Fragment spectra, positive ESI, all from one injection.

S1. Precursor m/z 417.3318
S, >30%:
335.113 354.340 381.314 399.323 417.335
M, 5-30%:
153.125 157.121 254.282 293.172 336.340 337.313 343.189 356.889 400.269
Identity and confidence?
Neutral losses: H2O to 399.323. No confident formula. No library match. Observed at 2.2 min.

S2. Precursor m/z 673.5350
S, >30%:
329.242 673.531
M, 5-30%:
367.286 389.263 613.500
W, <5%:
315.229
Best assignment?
Formula candidates: C37H73N2O8+, score 0.26. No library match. Observed at 3.3 min.

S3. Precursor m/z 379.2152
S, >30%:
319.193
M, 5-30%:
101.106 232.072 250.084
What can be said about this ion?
Neutral losses: C2H4O2 to 319.193. Small ions: 101.106 C5H13N2+. No confident formula. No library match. Observed at 2.0 min.

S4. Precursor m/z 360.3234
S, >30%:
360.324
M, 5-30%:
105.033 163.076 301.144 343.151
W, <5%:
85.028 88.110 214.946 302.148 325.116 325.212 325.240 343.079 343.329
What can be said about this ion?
Ion formula C22H43NNaO+; adduct and structure open. Another ion of the same compound would help confirm this. Observed at 4.6 min.

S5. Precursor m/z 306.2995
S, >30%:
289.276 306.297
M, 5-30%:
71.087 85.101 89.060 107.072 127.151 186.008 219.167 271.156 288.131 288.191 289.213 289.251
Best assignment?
Ion formula C17H40NO3+; adduct and structure open. A better scan would help confirm this. Observed at 1.9 min.

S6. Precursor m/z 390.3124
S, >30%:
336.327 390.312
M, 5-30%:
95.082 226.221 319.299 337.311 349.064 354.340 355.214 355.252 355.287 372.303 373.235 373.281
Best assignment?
Neutral losses: H2O to 372.303. No confident formula. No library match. Observed at 2.5 min.

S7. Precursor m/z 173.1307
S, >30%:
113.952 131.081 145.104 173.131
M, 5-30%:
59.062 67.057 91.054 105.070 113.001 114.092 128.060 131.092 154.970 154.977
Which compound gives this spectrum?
Small ions: 114.092 C6H12NO+, 105.070 C8H9+, 91.054 C7H7+. Possible markers: 91.054 (benzyl or tropylium). No confident formula. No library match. Observed at 3.0 min.

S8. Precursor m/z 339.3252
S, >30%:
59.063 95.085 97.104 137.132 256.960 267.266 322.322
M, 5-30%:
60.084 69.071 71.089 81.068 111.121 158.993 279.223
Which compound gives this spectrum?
Small ions: 137.132 C10H17+. No confident formula. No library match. Observed at 4.9 min.

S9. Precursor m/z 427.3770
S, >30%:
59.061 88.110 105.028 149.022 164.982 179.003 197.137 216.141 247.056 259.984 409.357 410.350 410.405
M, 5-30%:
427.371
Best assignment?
Neutral losses: NH3 to 410.350. Small ions: 59.061 C2H7N2+. No confident formula. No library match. Observed at 4.5 min.

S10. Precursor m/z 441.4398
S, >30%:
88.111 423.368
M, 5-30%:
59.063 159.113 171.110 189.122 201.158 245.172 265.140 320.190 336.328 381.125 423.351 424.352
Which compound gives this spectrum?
Small ions: 88.111 C5H14N+. No confident formula. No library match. Observed at 1.9 min.

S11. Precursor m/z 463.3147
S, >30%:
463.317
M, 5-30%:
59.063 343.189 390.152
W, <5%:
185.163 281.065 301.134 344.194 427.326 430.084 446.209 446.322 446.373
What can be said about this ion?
Ion formula probably C26H43N2O5+. Another ion of the same compound would help confirm this. Observed at 1.8 min.

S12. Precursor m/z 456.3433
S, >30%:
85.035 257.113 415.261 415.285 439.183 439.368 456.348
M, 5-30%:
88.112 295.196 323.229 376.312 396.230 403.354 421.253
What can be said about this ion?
Ion formula C27H47NNaO3+; adduct and structure open. Another ion of the same compound would help confirm this. Observed at 3.2 min.

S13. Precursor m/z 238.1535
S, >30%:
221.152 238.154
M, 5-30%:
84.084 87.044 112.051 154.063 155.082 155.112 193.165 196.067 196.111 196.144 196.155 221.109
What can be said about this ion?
Neutral losses: C2H2O to 196.144. Small ions: 87.044 C4H7O2+. No confident formula. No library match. Observed at 4.6 min.

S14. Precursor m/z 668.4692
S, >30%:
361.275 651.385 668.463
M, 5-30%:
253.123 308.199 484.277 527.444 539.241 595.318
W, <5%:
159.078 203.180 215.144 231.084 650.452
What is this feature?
Ion formula C37H67NO7P+; adduct and structure open. Observed at 5.4 min.

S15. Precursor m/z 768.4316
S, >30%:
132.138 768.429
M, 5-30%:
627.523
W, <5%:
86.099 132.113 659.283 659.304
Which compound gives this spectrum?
Small ions: 132.138 C7H18NO+, 132.113 C5H14N3O+. No confident formula. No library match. Observed at 2.6 min.

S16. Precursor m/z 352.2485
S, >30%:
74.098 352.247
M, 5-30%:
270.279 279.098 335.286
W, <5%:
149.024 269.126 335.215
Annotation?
Ion formula probably C20H34NO4+. A better scan would help confirm this. Observed at 4.4 min.

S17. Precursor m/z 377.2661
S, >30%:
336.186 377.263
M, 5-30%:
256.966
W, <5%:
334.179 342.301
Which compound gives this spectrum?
Ion formula probably C21H38NaO4+. Another ion of the same compound would help confirm this. Observed at 2.5 min.

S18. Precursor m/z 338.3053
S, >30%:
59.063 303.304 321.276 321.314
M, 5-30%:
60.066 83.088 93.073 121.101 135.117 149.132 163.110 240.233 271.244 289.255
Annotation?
Ion formula probably C21H40NO2+. Observed at 4.6 min.

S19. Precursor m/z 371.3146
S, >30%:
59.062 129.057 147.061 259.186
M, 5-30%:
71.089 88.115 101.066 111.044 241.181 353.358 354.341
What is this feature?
Ion formula C22H43O4+; adduct and structure open. A better scan would help confirm this. Observed at 5.1 min.

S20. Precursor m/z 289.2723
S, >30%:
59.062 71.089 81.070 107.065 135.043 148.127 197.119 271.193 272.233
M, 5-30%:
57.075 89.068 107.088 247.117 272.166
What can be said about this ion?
Ion formula probably C17H37O3+. Another ion of the same compound would help confirm this. Observed at 2.4 min.

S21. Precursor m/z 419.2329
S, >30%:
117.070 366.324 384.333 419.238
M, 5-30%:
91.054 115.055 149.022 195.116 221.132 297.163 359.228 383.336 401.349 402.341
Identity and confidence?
Small ions: 117.070 C9H9+, 115.055 C9H7+, 91.054 C7H7+. No confident formula. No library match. Observed at 2.7 min.

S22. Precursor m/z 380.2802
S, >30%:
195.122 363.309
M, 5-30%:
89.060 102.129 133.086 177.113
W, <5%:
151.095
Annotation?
Small ions: 102.129 C6H16N+, 89.060 C4H9O2+. Possible markers: 89.060 (polyethylene glycol unit). No confident formula. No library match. Observed at 1.7 min.

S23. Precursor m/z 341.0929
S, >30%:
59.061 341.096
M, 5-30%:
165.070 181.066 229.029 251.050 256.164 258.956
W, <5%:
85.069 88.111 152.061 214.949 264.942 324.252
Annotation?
Ion formula probably C19H18O4P+. A better scan would help confirm this. Observed at 3.0 min.

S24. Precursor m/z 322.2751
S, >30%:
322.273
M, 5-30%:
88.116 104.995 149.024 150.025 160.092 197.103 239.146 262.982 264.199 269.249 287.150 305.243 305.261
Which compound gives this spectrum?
No confident formula. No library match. Observed at 1.9 min.

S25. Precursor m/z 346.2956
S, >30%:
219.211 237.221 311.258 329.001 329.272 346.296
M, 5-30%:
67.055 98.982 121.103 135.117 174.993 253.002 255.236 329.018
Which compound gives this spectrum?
Ion formula probably C19H40NO4+. Another ion of the same compound would help confirm this. Observed at 2.0 min.

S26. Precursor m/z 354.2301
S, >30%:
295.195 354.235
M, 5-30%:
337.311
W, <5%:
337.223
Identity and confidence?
Formula candidates: C16H36NO5S+, score 0.23. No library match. Observed at 2.3 min.

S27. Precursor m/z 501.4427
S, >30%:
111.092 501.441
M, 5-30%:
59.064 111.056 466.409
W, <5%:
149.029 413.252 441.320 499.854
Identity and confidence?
Small ions: 111.092 C6H11N2+, 111.056 C5H7N2O+. No confident formula. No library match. Observed at 4.0 min.

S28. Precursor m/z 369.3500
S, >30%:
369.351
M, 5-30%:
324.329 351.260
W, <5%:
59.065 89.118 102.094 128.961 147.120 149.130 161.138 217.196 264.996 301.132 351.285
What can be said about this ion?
Neutral losses: CH3NO to 324.329. No confident formula. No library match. Observed at 4.2 min.

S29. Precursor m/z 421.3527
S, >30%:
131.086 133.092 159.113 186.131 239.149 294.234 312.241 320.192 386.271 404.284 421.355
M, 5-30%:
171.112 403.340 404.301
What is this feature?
Ion formula C23H49O6+; adduct and structure open. Another ion of the same compound would help confirm this. Observed at 2.1 min.

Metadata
Organism or sample type: Homo sapiens
Genotype: TM6SF2 E167K overexpression
Medium: delipidated serum DMEM
Material: cells
Time: 24 hours
Treatment: BSA-oleic acid
Dose: 200 uM
Strain: HuH-7_Lok
Method: positive mode QTOF
Title: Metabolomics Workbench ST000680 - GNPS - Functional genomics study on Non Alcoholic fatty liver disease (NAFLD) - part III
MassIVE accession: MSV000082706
